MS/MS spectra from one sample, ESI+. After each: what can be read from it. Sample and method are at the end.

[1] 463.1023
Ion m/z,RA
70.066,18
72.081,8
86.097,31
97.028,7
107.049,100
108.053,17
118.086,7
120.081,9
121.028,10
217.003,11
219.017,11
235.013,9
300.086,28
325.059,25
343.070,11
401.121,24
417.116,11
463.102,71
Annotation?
Small ions: 120.081 C8H10N+, 118.086 C5H12NO2+, 86.097 C5H12N+, 72.081 C4H10N+, 70.066 C4H8N+. No formula scored well. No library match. RT = 2.4 min

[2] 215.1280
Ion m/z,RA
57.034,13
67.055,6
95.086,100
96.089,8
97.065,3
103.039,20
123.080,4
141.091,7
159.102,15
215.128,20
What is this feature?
Fragments: 159.102 C8H15O3+, 141.091 C8H13O2+, 103.039 C4H7O3+, 95.086 C7H11+, 67.055 C5H7+, 57.034 C3H5O+. Likely formula C11H18O4 ([M+H]+, ion C11H19O4+). Estimated probability 0.87. RT = 2.3 min

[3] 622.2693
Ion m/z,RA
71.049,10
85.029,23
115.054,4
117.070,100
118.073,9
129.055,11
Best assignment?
Fragment formulas: 129.055 C6H9O3+, 117.070 C9H9+, 85.029 C4H5O2+, 71.049 C4H7O+. Likely formula C27H40O15 ([M+NH4]+, ion C27H44NO15+). Estimated probability 0.75. RT = 2.6 min.
Structure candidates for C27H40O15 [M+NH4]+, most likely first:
- CC1OC(OCC2OC(OCC=Cc3ccccc3)C(OC3OC(CO)C(O)C(O)C3O)C(O)C2O)C(O)C(O)C1O (in silico) (0.11)
- none of these (0.89)

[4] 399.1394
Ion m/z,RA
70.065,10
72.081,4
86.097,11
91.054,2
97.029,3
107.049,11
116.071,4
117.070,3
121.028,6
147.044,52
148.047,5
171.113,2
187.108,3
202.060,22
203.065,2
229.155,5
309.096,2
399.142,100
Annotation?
Small ions: 116.071 C5H10NO2+, 97.029 C5H5O2+, 86.097 C5H12N+, 72.081 C4H10N+, 70.065 C4H8N+. No formula scored well. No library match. RT = 2.5 min

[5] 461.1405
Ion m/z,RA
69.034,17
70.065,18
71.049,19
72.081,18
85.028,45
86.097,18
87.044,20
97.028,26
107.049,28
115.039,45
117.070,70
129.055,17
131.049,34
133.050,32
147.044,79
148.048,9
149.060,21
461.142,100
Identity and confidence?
Small ions: 117.070 C9H9+, 115.039 C5H7O3+, 87.044 C4H7O2+, 85.028 C4H5O2+, 71.049 C4H7O+. Formula candidates: C18H25N2O12+ 0.39. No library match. RT = 2.5 min

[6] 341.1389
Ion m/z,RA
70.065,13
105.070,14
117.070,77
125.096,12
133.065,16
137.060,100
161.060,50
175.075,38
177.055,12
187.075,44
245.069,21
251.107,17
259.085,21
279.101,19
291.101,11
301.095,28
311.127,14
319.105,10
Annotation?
Small ions: 125.096 C8H13O+, 117.070 C9H9+, 105.070 C8H9+, 70.065 C4H8N+. No formula scored well. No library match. RT = 2.5 min

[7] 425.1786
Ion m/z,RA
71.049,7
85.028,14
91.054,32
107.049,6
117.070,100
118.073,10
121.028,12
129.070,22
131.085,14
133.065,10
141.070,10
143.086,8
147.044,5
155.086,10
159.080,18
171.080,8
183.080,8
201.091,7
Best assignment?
Small ions: 131.085 C10H11+, 129.070 C10H9+, 117.070 C9H9+, 91.054 C7H7+, 85.028 C4H5O2+. Formula candidates: C21H29O9+ 0.18. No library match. RT = 2.6 min

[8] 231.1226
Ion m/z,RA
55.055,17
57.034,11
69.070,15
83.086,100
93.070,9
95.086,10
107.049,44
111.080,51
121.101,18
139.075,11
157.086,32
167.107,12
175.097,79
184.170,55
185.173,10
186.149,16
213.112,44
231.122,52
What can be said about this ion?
Losses from the precursor: H2O to 213.112, CH2O2 + H2O to 167.107, C6H10O5 to 69.070. Fragments: 175.097 C8H15O4+, 111.080 C7H11O+, 83.086 C6H11+. Tentative composition C11H19O5+. Estimated probability 0.88. RT = 2.3 min

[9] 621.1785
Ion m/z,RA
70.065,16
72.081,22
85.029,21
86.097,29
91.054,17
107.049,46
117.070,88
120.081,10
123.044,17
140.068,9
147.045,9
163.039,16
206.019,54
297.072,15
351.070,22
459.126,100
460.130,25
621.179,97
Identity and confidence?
Losses from the precursor: C6H10O5 to 459.126, C12H20O10 to 297.072. Small ions: 117.070 C9H9+, 91.054 C7H7+, 86.097 C5H12N+, 85.029 C4H5O2+, 72.081 C4H10N+. No formula scored well. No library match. RT = 2.3 min

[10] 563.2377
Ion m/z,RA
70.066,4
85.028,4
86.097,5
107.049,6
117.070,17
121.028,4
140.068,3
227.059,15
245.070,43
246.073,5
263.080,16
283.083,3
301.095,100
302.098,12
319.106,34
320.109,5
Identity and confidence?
Small ions: 117.070 C9H9+, 86.097 C5H12N+. No formula scored well. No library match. RT = 2.5 min

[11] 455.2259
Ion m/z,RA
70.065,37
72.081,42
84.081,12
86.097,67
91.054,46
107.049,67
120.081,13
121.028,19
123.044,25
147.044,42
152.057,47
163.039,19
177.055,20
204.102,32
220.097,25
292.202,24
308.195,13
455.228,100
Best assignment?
Small ions: 120.081 C8H10N+, 91.054 C7H7+, 86.097 C5H12N+, 72.081 C4H10N+, 70.065 C4H8N+. No formula scored well. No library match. RT = 2.3 min

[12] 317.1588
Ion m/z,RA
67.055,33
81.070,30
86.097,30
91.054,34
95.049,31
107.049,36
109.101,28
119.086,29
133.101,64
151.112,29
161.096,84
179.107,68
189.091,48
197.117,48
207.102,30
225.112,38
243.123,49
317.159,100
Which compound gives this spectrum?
Small ions: 133.101 C10H13+, 91.054 C7H7+, 86.097 C5H12N+, 81.070 C6H9+, 67.055 C5H7+. No formula scored well. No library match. RT = 2.4 min

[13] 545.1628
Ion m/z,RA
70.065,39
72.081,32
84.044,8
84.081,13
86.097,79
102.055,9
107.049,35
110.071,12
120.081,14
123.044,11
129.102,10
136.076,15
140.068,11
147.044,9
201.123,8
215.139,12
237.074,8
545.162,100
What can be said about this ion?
Small ions: 120.081 C8H10N+, 86.097 C5H12N+, 84.081 C5H10N+, 72.081 C4H10N+, 70.065 C4H8N+. No formula scored well. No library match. RT = 2.3 min

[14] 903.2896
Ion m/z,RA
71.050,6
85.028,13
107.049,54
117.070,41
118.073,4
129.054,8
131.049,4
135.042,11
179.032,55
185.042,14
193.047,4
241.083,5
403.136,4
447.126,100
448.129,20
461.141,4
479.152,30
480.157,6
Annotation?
Small ions: 117.070 C9H9+, 85.028 C4H5O2+, 71.050 C4H7O+. No formula scored well. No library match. RT = 2.5 min

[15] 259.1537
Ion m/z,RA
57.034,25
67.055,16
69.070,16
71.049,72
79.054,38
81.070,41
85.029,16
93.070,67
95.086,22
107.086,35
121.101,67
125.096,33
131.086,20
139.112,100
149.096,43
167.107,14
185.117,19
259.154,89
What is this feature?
Assigned ions: 139.112 C9H15O+, 93.070 C7H9+, 71.049 C4H7O+. Tentative composition C13H23O5+. Estimated probability 0.84. RT = 2.3 min

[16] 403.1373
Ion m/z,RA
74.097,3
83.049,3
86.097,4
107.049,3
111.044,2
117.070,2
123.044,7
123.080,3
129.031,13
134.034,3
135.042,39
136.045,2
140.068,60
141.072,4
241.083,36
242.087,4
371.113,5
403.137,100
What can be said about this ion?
Losses from the precursor: C6H10O5 to 241.083. Small ions: 86.097 C5H12N+. No formula scored well. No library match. RT = 2.5 min

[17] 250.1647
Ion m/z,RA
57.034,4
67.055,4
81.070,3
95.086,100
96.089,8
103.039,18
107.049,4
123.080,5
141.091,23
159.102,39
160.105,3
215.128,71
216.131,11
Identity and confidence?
Losses from the precursor: H2O + NH3 to 215.128, C3H9NO2 to 159.102. Fragment formulas: 215.128 C11H19O4+, 159.102 C8H15O3+, 141.091 C8H13O2+, 95.086 C7H11+. A weak lead: MG 8:1;O, C11H20O5, [M+NH4]+. Estimated probability 0.54. RT = 2.3 min

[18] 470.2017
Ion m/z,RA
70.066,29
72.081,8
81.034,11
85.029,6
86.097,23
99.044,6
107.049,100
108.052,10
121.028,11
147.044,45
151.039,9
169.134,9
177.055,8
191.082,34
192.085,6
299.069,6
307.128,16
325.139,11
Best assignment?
Small ions: 107.049 C7H7O+, 86.097 C5H12N+, 81.034 C5H5O+, 72.081 C4H10N+, 70.066 C4H8N+. No formula scored well. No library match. RT = 2.4 min

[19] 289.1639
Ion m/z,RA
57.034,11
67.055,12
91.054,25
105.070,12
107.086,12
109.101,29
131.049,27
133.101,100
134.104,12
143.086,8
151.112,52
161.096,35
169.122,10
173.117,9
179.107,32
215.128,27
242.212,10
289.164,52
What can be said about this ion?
Losses from the precursor: C6H12O6 to 109.101. Peaks explained: 179.107 C11H15O2+, 161.096 C11H13O+, 151.112 C10H15O+, 133.101 C10H13+, 131.049 C9H7O+, 109.101 C8H13+. A weak lead: MG 11:2;O2, C14H24O6, [M+H]+. Estimated probability 0.55. RT = 2.5 min

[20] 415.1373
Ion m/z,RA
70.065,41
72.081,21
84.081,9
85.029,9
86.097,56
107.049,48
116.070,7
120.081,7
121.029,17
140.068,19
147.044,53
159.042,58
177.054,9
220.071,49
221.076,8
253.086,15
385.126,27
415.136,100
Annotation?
Losses from the precursor: CH2O to 385.126, C6H10O5 to 253.086. Small ions: 86.097 C5H12N+, 85.029 C4H5O2+, 84.081 C5H10N+, 72.081 C4H10N+, 70.065 C4H8N+. No formula scored well. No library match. RT = 2.4 min

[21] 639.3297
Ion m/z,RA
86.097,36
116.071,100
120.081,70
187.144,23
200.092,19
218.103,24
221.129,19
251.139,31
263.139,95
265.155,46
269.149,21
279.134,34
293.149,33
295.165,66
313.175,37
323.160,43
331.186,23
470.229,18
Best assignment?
Small ions: 120.081 C8H10N+, 116.071 C5H10NO2+, 86.097 C5H12N+. No formula scored well. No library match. RT = 2.4 min

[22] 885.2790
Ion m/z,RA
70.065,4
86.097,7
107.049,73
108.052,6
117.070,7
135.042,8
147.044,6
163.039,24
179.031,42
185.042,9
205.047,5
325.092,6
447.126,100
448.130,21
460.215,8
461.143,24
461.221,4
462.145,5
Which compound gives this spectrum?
Small ions: 117.070 C9H9+, 86.097 C5H12N+. No formula scored well. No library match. RT = 2.5 min

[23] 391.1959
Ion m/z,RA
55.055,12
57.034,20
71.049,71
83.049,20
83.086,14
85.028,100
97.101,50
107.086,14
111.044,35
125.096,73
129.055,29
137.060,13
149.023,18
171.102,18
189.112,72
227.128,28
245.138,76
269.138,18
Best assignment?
Losses from the precursor: C6H10O4 to 245.138. Assigned ions: 245.138 C12H21O5+, 85.028 C4H5O2+. Tentative composition C18H31O9+. Estimated probability 0.79. RT = 2.5 min

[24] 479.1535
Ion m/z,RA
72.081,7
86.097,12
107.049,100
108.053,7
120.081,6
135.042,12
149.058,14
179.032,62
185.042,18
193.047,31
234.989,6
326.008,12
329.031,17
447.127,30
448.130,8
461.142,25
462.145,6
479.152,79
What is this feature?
Losses from the precursor: H2O to 461.142, CH4O to 447.127. Small ions: 120.081 C8H10N+, 86.097 C5H12N+, 72.081 C4H10N+. No formula scored well. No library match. RT = 2.4 min

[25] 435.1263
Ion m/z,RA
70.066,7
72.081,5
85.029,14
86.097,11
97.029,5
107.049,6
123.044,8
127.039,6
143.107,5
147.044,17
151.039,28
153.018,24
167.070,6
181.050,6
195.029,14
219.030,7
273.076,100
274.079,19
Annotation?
Losses from the precursor: C6H10O5 to 273.076. Small ions: 143.107 C8H15O2+, 86.097 C5H12N+, 85.029 C4H5O2+, 72.081 C4H10N+, 70.066 C4H8N+. No formula scored well. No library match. RT = 2.4 min

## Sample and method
Sample origin: Mus musculus
MS platform: Q Exactive
Preparation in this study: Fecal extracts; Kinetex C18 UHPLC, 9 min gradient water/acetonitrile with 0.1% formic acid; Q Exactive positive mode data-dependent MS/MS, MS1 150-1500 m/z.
Strain: C57BL/6N
Material: feces
Method: C18 UHPLC, Q Exactive, positive mode
Project: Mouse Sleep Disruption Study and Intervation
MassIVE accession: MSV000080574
